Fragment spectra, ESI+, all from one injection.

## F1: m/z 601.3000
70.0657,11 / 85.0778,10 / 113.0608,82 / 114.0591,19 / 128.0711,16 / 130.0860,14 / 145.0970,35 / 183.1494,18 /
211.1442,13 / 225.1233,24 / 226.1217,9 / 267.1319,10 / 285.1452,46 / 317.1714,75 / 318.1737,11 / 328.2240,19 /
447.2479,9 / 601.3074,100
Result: Fragments with one fitting formula: 145.0970 C6H13N2O2+, 128.0711 C6H10NO2+, 70.0657 C4H8N+. tR 3.0 min.

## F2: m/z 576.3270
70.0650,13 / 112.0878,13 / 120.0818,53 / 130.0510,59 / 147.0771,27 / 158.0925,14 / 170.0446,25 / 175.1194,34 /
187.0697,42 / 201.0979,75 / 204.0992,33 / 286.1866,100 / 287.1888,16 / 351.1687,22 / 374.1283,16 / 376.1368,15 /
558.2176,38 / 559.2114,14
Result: Fragments with one fitting formula: 158.0925 C6H12N3O2+, 147.0771 C5H11N2O3+, 120.0818 C8H10N+, 70.0650 C4H8N+. tR 3.0 min.

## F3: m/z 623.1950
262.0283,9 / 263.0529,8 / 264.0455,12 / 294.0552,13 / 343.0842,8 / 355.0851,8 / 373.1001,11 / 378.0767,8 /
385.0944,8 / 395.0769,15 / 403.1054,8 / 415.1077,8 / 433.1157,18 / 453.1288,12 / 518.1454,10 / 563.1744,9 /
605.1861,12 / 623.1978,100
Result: Losses from the precursor: H2O to 605.1861, C2H4O2 to 563.1744. tR 3.1 min.

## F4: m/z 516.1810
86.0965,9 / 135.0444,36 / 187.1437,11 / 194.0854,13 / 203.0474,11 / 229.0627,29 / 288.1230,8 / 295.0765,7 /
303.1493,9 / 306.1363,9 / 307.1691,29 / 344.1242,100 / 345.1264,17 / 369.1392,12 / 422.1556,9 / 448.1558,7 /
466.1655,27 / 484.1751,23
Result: Candidate ion formulas, none certain: C25H30N3O7S+ 0.21. Fragments with one fitting formula: 86.0965 C5H12N+. tR 3.1 min.

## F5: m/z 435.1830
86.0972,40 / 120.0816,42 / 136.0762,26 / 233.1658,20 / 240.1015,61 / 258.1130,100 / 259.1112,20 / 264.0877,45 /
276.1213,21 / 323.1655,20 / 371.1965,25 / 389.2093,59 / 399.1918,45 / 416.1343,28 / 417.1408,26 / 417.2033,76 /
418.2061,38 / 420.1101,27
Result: Fragments with one fitting formula: 136.0762 C8H10NO+, 120.0816 C8H10N+, 86.0972 C5H12N+. tR 3.0 min.

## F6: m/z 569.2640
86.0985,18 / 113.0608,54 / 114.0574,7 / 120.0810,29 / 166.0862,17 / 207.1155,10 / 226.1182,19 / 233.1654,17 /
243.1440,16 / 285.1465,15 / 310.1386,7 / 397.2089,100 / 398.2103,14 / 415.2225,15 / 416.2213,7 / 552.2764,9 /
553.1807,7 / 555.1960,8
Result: Fragments with one fitting formula: 120.0810 C8H10N+. tR 3.0 min.

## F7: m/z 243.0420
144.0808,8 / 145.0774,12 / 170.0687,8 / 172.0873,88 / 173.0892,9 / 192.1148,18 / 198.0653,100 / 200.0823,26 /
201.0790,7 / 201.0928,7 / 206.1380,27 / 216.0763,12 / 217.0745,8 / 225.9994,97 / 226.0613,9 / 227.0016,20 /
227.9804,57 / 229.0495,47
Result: No annotation. tR 3.0 min.

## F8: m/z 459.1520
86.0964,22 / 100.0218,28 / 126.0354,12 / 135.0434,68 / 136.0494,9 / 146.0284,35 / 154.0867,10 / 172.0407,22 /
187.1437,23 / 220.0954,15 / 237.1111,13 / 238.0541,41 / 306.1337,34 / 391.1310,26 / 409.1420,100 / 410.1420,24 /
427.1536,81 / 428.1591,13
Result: Fragments with one fitting formula: 154.0867 C8H12NO2+, 86.0964 C5H12N+. tR 3.0 min.

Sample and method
Organism: Lecanicillium psalliotae
Instrument: Xevo TQ MS
Strain: H35
Medium: oats
Project: L psaliote H35 pure compared on three substrates
